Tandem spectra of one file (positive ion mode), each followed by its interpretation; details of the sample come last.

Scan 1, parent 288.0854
productMz=288.086; y=100.0; label=precursor | productMz=273.062; y=62.7 | productMz=245.068; y=9.1 | productMz=274.065; y=7.9 | productMz=177.066; y=4.9 | productMz=254.199; y=4.7 | productMz=191.108; y=4.6 | productMz=165.041; y=4.5 | productMz=211.020; y=4.5 | productMz=251.163; y=4.2 | productMz=255.140; y=4.0 | productMz=184.038; y=3.9; label=C11H6NO2+ loss of C4H8O3 | productMz=245.099; y=3.9 | productMz=256.059; y=3.9; label=C14H10NO4+ loss of CH4O | productMz=85.029; y=3.8; label=C4H5O2+ | productMz=113.054; y=3.6 | productMz=224.983; y=3.6 | productMz=277.143; y=3.6
Best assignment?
Likely formula C15H13NO5 ([M+H]+, ion C15H14NO5+). A better scan would help confirm this. Eluted at 4.2 min.

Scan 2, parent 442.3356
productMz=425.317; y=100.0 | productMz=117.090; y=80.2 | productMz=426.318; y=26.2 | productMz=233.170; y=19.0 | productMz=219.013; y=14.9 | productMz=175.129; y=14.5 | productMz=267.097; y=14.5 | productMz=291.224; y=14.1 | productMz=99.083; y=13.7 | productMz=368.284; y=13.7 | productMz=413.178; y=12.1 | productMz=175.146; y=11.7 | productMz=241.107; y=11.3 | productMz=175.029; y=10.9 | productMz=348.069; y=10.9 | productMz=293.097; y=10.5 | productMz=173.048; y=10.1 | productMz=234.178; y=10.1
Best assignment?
Tentative composition C21H48NO8+. Another ion of the same compound would help confirm this. Eluted at 4.2 min.

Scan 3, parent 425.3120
productMz=425.311; y=100.0; label=precursor | productMz=117.091; y=89.6; label=C6H13O2+ | productMz=175.131; y=65.1; label=C9H19O3+ | productMz=233.176; y=31.0; label=C12H25O4+ loss of C9H20O4 | productMz=423.230; y=26.4 | productMz=309.226; y=12.9; label=C15H33O6+ loss of C6H12O2 | productMz=291.215; y=12.8; label=C15H31O5+ loss of C6H14O3 | productMz=115.075; y=10.5; label=C6H11O2+ | productMz=251.186; y=8.1; label=C12H27O5+ loss of C9H18O3 | productMz=374.153; y=7.8 | productMz=117.071; y=6.5; label=C9H9+ | productMz=135.100; y=6.1; label=C6H15O3+ | productMz=244.092; y=4.9 | productMz=365.659; y=4.3 | productMz=271.107; y=4.2 | productMz=383.021; y=4.2 | productMz=404.849; y=3.9 | productMz=176.134; y=3.7
Which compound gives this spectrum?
[M+H]+ of C21H44O8; probably PPG (7), CC(O)COC(C)COC(C)COC(C)COC(C)COC(C)COC(C)CO or a near isomer. Likely class: Organooxygen compounds. Eluted at 4.3 min.
Structure candidates for C21H44O8 [M+H]+, most likely first: PPG (7), CC(O)COC(C)COC(C)COC(C)COC(C)COC(C)COC(C)CO: 45%; OCCCOCCCOCCCOCCCOCCCOCCCOCCCO: 6%; something else: 49%

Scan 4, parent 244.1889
productMz=226.178; y=100.0; label=C13H24NO2+ loss of H2O | productMz=180.172; y=22.7 | productMz=198.183; y=17.3; label=C12H24NO+ loss of CH2O2 | productMz=227.180; y=15.4 | productMz=244.189; y=15.4; label=precursor | productMz=227.159; y=15.0 | productMz=181.178; y=13.5 | productMz=226.150; y=12.3 | productMz=113.965; y=10.0 | productMz=139.146; y=9.6; label=C10H19+ loss of C3H7NO3 | productMz=226.230; y=8.5 | productMz=164.152; y=8.1 | productMz=173.126; y=7.7 | productMz=97.063; y=7.3; label=C6H9O+ loss of C7H17NO2
Which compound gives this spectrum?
Likely formula C13H25NO3 ([M+H]+, ion C13H26NO3+). A better scan would help confirm this. Eluted at 4.3 min.

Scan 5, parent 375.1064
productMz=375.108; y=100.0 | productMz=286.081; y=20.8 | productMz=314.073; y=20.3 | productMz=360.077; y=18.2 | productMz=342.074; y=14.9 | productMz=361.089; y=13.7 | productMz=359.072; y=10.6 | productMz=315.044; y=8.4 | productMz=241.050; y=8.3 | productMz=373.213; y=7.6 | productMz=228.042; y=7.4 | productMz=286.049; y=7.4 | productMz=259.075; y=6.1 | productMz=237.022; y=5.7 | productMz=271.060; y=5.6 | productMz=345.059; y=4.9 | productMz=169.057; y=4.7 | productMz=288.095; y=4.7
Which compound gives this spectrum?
Likely formula C19H18O8 ([M+H]+, ion C19H19O8+). Eluted at 4.4 min.

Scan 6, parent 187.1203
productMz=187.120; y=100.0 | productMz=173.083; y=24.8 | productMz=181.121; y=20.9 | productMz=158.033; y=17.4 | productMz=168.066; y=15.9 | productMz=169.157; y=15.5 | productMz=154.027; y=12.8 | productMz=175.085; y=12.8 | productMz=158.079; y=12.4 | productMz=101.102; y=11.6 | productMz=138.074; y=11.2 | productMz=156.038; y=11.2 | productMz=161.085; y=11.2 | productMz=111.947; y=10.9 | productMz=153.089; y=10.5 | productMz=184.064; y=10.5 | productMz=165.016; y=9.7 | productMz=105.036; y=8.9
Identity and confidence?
Composition C10H16N2Na+; not identified further. Another ion of the same compound would help confirm this. Some main peaks are unassigned, so the spectrum may be mixed. Eluted at 4.4 min.

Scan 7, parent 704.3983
productMz=704.401; y=100.0; label=precursor | productMz=686.389; y=25.3; label=C34H52N7O8+ loss of H2O | productMz=221.126; y=21.5 | productMz=306.142; y=21.4 | productMz=591.311; y=17.4 | productMz=120.081; y=16.7; label=C8H10N+ | productMz=687.387; y=14.5 | productMz=249.122; y=13.9; label=C13H17N2O3+ | productMz=676.406; y=12.5; label=C33H54N7O8+ loss of CO | productMz=256.123; y=9.3; label=C6H18N5O6+ | productMz=668.378; y=9.0; label=C34H50N7O7+ loss of 2 H2O | productMz=407.198; y=8.9 | productMz=86.096; y=8.7; label=C5H12N+ | productMz=374.209; y=7.7 | productMz=573.299; y=7.2 | productMz=419.227; y=7.0 | productMz=157.133; y=6.6; label=C8H17N2O+ | productMz=222.130; y=5.9
Best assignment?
Likely formula C34H53N7O9 ([M+H]+, ion C34H54N7O9+). Likely class: Carboxylic acids and derivatives. Eluted at 4.5 min.

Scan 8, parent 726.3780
productMz=726.378; y=100.0; label=precursor | productMz=371.675; y=14.2 | productMz=682.351; y=10.6 | productMz=664.342; y=6.5 | productMz=654.362; y=5.9 | productMz=610.329; y=5.1 | productMz=638.318; y=4.9 | productMz=229.145; y=4.8 | productMz=349.240; y=4.6 | productMz=708.368; y=4.2; label=C34H51N7NaO8+ loss of H2O | productMz=683.351; y=3.9 | productMz=255.167; y=3.7 | productMz=372.182; y=3.7 | productMz=458.239; y=3.6 | productMz=665.340; y=3.6 | productMz=83.050; y=3.5; label=C5H7O+ | productMz=636.358; y=3.4 | productMz=395.116; y=3.3
Annotation?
Likely formula C34H53N7O9 ([M+Na]+, ion C34H53N7NaO9+). A better scan would help confirm this. Eluted at 4.5 min.

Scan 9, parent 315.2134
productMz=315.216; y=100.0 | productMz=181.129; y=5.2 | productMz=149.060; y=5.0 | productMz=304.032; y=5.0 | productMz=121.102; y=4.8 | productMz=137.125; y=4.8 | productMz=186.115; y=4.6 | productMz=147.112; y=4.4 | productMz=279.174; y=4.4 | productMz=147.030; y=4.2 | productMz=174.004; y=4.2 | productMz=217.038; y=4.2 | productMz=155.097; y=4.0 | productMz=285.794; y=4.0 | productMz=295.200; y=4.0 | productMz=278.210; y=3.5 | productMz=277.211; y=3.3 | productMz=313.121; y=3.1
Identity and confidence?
Composition C15H32NaO5+; not identified further. Another ion of the same compound would help confirm this. Eluted at 4.5 min.

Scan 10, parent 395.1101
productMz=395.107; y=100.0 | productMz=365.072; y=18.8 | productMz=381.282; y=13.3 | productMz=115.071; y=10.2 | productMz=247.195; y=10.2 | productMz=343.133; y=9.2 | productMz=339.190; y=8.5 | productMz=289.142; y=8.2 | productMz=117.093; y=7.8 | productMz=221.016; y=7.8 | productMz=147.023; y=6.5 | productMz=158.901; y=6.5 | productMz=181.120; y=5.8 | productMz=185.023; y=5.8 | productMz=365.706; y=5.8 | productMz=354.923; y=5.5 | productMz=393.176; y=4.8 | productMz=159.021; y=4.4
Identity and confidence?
Tentative composition C20H20NaO7+. A better scan would help confirm this. Eluted at 4.5 min.

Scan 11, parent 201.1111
productMz=155.070; y=100.0; label=C8H11O3+ loss of C2H6O | productMz=169.085; y=82.5; label=C9H13O3+ loss of CH4O | productMz=127.075; y=59.0; label=C7H11O2+ loss of C3H6O2 | productMz=201.111; y=36.5; label=precursor | productMz=123.047; y=29.1 | productMz=141.088; y=28.8 | productMz=95.052; y=15.1 | productMz=109.063; y=13.8; label=C7H9O+ loss of C3H8O3 | productMz=173.080; y=13.2; label=C8H13O4+ loss of C2H4 | productMz=170.089; y=10.1 | productMz=157.038; y=9.8 | productMz=141.052; y=9.0 | productMz=169.064; y=9.0 | productMz=85.068; y=6.9 | productMz=142.091; y=6.9 | productMz=180.062; y=6.9 | productMz=187.107; y=6.9 | productMz=147.114; y=6.3
Which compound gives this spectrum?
Likely formula C10H16O4 ([M+H]+, ion C10H17O4+). A better scan would help confirm this. Eluted at 4.6 min.

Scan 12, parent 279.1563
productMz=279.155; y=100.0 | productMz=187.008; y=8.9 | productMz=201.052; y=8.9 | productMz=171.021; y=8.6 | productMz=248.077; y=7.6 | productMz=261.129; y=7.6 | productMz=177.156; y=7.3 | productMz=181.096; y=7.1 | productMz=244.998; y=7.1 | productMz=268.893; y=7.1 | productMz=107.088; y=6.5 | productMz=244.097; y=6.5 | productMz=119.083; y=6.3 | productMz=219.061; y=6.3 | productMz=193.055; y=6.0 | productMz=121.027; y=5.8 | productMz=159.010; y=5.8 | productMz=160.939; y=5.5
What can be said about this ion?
Tentative composition C14H24NaO4+. Another ion of the same compound would help confirm this. Eluted at 4.7 min.

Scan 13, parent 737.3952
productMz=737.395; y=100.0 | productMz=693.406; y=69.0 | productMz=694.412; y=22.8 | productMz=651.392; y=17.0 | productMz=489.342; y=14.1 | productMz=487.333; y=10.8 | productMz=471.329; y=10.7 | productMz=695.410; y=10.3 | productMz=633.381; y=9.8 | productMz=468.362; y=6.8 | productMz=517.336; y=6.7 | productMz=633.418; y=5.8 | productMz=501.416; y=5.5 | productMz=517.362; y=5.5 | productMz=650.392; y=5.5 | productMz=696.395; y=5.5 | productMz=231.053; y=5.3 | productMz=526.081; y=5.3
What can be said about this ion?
Tentative composition C43H53N4O7+. A better scan would help confirm this. Eluted at 4.7 min.

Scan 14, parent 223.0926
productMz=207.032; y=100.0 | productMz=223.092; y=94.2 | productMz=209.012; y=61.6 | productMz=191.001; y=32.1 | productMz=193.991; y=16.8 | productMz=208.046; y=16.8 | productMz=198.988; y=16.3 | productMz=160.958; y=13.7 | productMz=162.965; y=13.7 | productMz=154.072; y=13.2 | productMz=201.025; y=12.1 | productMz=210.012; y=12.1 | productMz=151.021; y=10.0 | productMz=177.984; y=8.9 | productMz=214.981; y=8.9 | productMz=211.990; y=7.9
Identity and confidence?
Likely siloxane background ion. A better scan would help confirm this. Eluted at 4.7 min.

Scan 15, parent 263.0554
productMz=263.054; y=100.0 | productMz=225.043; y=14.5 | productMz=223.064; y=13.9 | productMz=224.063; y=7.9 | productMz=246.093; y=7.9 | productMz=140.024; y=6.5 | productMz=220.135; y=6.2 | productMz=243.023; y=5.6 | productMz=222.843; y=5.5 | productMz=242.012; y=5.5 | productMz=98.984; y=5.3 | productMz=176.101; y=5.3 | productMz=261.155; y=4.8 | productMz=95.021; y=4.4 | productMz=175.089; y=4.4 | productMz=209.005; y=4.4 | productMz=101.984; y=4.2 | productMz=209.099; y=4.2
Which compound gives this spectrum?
Likely siloxane background ion. A better scan would help confirm this. Eluted at 4.8 min.

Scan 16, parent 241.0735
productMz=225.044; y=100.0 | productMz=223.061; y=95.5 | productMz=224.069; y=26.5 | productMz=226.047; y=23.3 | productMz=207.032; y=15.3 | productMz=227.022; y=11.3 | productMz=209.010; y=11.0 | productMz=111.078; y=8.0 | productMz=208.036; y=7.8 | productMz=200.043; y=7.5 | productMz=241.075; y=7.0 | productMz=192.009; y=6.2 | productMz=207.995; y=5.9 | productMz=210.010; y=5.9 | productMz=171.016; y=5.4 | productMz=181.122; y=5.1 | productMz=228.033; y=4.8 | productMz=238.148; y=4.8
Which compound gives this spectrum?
Likely siloxane background ion. A better scan would help confirm this. Eluted at 4.8 min.

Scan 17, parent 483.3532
productMz=117.091; y=100.0; label=C6H13O2+ | productMz=483.353; y=81.7; label=precursor | productMz=175.132; y=33.2; label=C9H19O3+ | productMz=223.059; y=23.8 | productMz=233.177; y=23.1 | productMz=291.210; y=15.6 | productMz=207.035; y=11.1 | productMz=100.050; y=10.7 | productMz=395.094; y=10.7 | productMz=425.320; y=9.4 | productMz=256.935; y=8.8 | productMz=290.903; y=8.8 | productMz=451.707; y=8.8 | productMz=298.035; y=8.5 | productMz=115.069; y=8.1 | productMz=427.139; y=8.1 | productMz=105.025; y=7.8 | productMz=345.172; y=7.5
What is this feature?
Likely PPG (8), CC(O)COC(C)COC(C)COC(C)COC(C)COC(C)COC(C)COC(C)CO (C24H50O9, [M+H]+). Eluted at 4.8 min.
Structure candidates for C24H50O9 [M+H]+, most likely first: PPG (8), CC(O)COC(C)COC(C)COC(C)COC(C)COC(C)COC(C)COC(C)CO: 79%; something else: 21%

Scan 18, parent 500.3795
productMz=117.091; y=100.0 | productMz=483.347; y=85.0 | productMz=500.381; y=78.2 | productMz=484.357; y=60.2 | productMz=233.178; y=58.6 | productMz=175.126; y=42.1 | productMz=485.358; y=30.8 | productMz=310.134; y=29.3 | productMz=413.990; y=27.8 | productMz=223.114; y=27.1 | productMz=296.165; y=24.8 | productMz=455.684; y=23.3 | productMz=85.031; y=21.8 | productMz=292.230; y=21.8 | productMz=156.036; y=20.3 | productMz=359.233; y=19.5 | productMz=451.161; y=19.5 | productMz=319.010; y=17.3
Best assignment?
Tentative composition C24H54NO9+. A better scan would help confirm this. Eluted at 4.8 min.

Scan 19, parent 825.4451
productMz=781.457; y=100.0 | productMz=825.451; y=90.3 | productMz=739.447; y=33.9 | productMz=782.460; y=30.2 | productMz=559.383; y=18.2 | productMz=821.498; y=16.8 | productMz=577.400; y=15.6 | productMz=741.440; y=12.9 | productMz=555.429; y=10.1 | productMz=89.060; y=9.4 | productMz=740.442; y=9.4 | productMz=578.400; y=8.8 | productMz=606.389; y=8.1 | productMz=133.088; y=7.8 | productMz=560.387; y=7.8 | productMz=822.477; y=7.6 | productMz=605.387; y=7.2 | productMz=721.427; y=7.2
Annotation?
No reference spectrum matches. No confident formula. Precursor loses CO2 to 781.457, C3H2O3 to 739.447. Eluted at 4.8 min.

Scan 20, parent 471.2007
productMz=471.202; y=100.0; label=precursor | productMz=161.059; y=47.0; label=C10H9O2+ | productMz=425.201; y=32.6 | productMz=133.064; y=10.0; label=C9H9O+ | productMz=205.048; y=9.5; label=C11H9O4+ | productMz=187.076; y=8.6; label=C12H11O2+ | productMz=427.204; y=8.1 | productMz=213.092; y=8.0 | productMz=197.134; y=6.4 | productMz=426.202; y=6.3 | productMz=162.062; y=6.2 | productMz=453.186; y=5.2; label=C26H29O7+ loss of H2O | productMz=409.205; y=5.0 | productMz=255.134; y=4.9 | productMz=325.144; y=4.9; label=C20H21O4+ loss of C6H10O4 | productMz=363.190; y=4.9 | productMz=160.088; y=4.7 | productMz=413.198; y=4.7
Which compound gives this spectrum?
[M+H]+ of C26H30O8; probably Limonin, CC1(C)OC2CC(=O)OCC23C1CC(=O)C1(C)C3CCC2(C)C(c3ccoc3)OC(=O)C3OC321 or a near isomer. Eluted at 4.9 min.
Structure candidates for C26H30O8 [M+H]+, most likely first: Limonin, CC1(C)OC2CC(=O)OCC23C1CC(=O)C1(C)C3CCC2(C)C(c3ccoc3)OC(=O)C3OC321: 35%; CC1(O)CC2CC(=O)OCC23C1CC(=O)C1(C)C3CCC2(C)C(c3ccoc3)OC(=O)C3OC321: 6%; CC1(C)OC2CC(=O)OCC23C1CC(=O)C1(C)C3CCC2(C)C(c3ccco3)OC(=O)C3OC321: 5%; CC1(C)OC2CC(=O)OCC23C1C(=O)CC1(C)C3CCC2(C)C(c3ccoc3)OC(=O)C3OC321: 4%; CC1(C)OC2CCC(=O)OC23C1CC(=O)C1(C)C3CCC2(C)C(c3ccoc3)OC(=O)C3OC321: 3%; something else: 47%

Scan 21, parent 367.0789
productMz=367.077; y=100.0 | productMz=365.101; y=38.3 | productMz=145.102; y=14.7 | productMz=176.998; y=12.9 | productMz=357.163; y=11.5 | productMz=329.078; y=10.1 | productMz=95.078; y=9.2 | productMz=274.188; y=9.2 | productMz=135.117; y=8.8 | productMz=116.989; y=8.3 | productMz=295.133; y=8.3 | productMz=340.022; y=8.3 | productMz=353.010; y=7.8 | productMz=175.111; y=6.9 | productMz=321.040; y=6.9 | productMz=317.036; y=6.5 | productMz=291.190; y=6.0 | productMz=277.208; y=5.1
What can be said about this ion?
Tentative composition C18H16NaO7+. A better scan would help confirm this. Eluted at 4.9 min.

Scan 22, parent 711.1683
productMz=367.078; y=100.0 | productMz=365.097; y=46.8 | productMz=368.086; y=20.5 | productMz=366.101; y=9.8 | productMz=395.107; y=6.4 | productMz=299.102; y=6.2; label=C19H16NaO2+ | productMz=420.066; y=5.9 | productMz=535.613; y=5.5 | productMz=351.256; y=4.6 | productMz=473.122; y=4.2 | productMz=339.214; y=4.0 | productMz=428.051; y=4.0 | productMz=547.657; y=4.0 | productMz=149.008; y=3.9 | productMz=335.055; y=3.9 | productMz=667.370; y=3.9 | productMz=135.121; y=3.7 | productMz=364.960; y=3.6
What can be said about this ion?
Tentative composition C36H32NaO14+. Eluted at 4.9 min.

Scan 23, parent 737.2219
productMz=395.111; y=100.0 | productMz=365.097; y=32.1 | productMz=396.119; y=30.2 | productMz=365.059; y=17.9 | productMz=397.136; y=9.8 | productMz=447.482; y=7.2 | productMz=367.078; y=6.4 | productMz=335.043; y=6.2 | productMz=81.037; y=5.7 | productMz=624.523; y=5.4 | productMz=481.171; y=5.2 | productMz=507.189; y=5.2; label=C18H35O16+ | productMz=610.122; y=4.8 | productMz=180.976; y=4.6 | productMz=250.110; y=4.4 | productMz=382.105; y=4.4 | productMz=349.169; y=4.3 | productMz=375.840; y=4.1
What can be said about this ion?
Tentative composition C32H42NaO18+. A better scan would help confirm this. Eluted at 4.9 min.

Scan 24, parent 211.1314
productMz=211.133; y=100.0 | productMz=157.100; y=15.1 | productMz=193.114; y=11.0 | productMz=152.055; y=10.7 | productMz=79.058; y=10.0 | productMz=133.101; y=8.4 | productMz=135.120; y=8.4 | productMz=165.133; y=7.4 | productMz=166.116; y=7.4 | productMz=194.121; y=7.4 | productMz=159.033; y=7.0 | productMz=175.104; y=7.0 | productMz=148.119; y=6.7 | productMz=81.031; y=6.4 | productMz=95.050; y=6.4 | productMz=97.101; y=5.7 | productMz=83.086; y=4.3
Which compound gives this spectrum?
Tentative composition C12H19O3+. A better scan would help confirm this. Eluted at 5.0 min.

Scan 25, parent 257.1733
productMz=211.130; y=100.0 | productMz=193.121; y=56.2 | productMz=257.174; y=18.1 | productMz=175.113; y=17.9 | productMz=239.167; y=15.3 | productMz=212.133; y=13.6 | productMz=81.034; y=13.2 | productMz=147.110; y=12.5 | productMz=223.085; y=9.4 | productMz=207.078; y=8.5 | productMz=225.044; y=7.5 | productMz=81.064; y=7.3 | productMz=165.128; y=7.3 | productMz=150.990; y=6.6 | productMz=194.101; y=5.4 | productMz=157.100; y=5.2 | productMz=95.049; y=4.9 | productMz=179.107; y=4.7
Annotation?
Tentative composition C14H25O4+. A better scan would help confirm this. Some main peaks are unassigned, so the spectrum may be mixed. Eluted at 5.0 min.

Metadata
Sample origin: Citrus sinensis
Instrument: maXis 4G
Material: leaf
Extract: ethanol (100%)
Title: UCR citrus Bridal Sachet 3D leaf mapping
Tags: citrus, orange, HLB, greening, leaf
MassIVE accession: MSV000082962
